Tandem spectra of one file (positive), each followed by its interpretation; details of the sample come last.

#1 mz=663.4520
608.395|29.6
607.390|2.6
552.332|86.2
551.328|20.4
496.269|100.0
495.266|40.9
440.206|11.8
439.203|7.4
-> [M+H]+ of C42H63O4P, probably Tris(2,4-di-tert-butylphenyl)phosphate, CC(C)(C)c1ccc(OP(=O)(Oc2ccc(C(C)(C)C)cc2C(C)(C)C)Oc2ccc(C(C)(C)C)cc2C(C)(C)C)c(C(C)(C)C)c1. Elutes at 1271 s.

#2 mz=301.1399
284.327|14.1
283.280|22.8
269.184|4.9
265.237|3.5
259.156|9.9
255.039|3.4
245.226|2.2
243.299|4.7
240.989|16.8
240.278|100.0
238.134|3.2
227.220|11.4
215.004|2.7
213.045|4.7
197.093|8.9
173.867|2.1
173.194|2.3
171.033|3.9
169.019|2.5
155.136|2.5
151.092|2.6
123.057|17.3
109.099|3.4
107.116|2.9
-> Best ion formula, uncertain: C16H22NaO4+. A better scan would help confirm this. Elutes at 1273 s.

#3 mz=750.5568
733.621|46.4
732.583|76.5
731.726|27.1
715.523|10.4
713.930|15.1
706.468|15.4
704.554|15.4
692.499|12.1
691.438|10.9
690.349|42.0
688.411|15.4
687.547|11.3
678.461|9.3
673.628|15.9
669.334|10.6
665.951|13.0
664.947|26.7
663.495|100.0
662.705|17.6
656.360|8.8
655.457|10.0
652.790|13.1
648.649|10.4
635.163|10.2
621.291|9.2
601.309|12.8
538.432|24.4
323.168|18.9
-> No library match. Formula: undetermined. Precursor loses H2O + NH3 to 715.523, CH2O2 to 704.554. Elutes at 1275 s.

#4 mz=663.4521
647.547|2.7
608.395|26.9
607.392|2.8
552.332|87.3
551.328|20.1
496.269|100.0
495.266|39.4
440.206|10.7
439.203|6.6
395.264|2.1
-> [M+H]+ of C42H63O4P, probably Tris(2,4-di-tert-butylphenyl)phosphate, CC(C)(C)c1ccc(OP(=O)(Oc2ccc(C(C)(C)C)cc2C(C)(C)C)Oc2ccc(C(C)(C)C)cc2C(C)(C)C)c(C(C)(C)C)c1. Elutes at 1282 s.

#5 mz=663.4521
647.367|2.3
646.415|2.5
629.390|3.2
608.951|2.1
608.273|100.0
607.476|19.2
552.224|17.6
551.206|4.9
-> The ion is C42H64O4P+. A better scan would help confirm this. Some main peaks are unassigned, so the spectrum may be mixed. Elutes at 1282 s.

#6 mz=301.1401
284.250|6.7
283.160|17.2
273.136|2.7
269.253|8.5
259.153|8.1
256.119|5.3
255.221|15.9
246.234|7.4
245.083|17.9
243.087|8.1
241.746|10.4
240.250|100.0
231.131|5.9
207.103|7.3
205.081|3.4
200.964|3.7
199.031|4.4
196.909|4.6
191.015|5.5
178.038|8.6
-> Best ion formula, uncertain: C16H22NaO4+. A better scan would help confirm this. Elutes at 1287 s.

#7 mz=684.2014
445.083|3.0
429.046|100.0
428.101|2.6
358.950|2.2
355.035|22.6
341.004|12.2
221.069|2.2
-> Reads as siloxane background ion. A better scan would help confirm this. (p = 0.93). Elutes at 1294 s.

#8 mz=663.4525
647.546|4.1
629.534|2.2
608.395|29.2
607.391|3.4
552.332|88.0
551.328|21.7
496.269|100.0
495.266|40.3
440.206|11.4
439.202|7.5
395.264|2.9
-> [M+H]+ of C42H63O4P, probably Tris(2,4-di-tert-butylphenyl)phosphate, CC(C)(C)c1ccc(OP(=O)(Oc2ccc(C(C)(C)C)cc2C(C)(C)C)Oc2ccc(C(C)(C)C)cc2C(C)(C)C)c(C(C)(C)C)c1. Elutes at 1295 s.

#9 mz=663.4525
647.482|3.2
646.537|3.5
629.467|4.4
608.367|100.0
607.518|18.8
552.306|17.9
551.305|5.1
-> The ion is C42H64O4P+. A better scan would help confirm this. Some main peaks are unassigned, so the spectrum may be mixed. Elutes at 1295 s.

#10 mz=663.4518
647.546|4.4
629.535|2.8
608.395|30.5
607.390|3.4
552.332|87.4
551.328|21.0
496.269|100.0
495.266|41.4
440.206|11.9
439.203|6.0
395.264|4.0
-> [M+H]+ of C42H63O4P, probably Tris(2,4-di-tert-butylphenyl)phosphate, CC(C)(C)c1ccc(OP(=O)(Oc2ccc(C(C)(C)C)cc2C(C)(C)C)Oc2ccc(C(C)(C)C)cc2C(C)(C)C)c(C(C)(C)C)c1. Elutes at 1304 s.

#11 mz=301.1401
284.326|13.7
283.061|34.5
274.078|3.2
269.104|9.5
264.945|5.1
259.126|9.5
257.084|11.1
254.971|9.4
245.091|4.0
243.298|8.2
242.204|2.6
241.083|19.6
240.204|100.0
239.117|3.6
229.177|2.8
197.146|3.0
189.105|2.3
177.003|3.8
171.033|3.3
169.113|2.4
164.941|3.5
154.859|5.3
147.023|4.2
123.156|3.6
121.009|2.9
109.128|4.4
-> Best ion formula, uncertain: C16H22NaO4+. A better scan would help confirm this. Elutes at 1312 s.

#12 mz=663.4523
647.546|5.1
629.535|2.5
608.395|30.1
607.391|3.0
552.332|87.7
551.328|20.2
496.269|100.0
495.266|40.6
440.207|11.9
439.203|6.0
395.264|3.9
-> [M+H]+ of C42H63O4P, probably Tris(2,4-di-tert-butylphenyl)phosphate, CC(C)(C)c1ccc(OP(=O)(Oc2ccc(C(C)(C)C)cc2C(C)(C)C)Oc2ccc(C(C)(C)C)cc2C(C)(C)C)c(C(C)(C)C)c1. Elutes at 1313 s.

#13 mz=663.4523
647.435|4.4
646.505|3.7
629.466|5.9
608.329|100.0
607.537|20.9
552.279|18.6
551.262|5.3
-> The ion is C42H64O4P+. A better scan would help confirm this. Some main peaks are unassigned, so the spectrum may be mixed. Elutes at 1313 s.

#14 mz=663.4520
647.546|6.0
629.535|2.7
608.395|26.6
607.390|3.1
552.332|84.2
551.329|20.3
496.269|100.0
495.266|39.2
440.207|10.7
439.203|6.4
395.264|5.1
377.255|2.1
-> [M+H]+ of C42H63O4P, probably Tris(2,4-di-tert-butylphenyl)phosphate, CC(C)(C)c1ccc(OP(=O)(Oc2ccc(C(C)(C)C)cc2C(C)(C)C)Oc2ccc(C(C)(C)C)cc2C(C)(C)C)c(C(C)(C)C)c1. Elutes at 1323 s.

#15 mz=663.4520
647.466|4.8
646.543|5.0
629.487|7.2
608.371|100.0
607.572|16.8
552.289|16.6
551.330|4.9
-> The ion is C42H64O4P+. A better scan would help confirm this. Some main peaks are unassigned, so the spectrum may be mixed. Elutes at 1324 s.

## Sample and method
Acquired on: LTQ Velos ETD
Run type: blank
Method: LC-MS/MS lipidomics, positive mode
Dataset: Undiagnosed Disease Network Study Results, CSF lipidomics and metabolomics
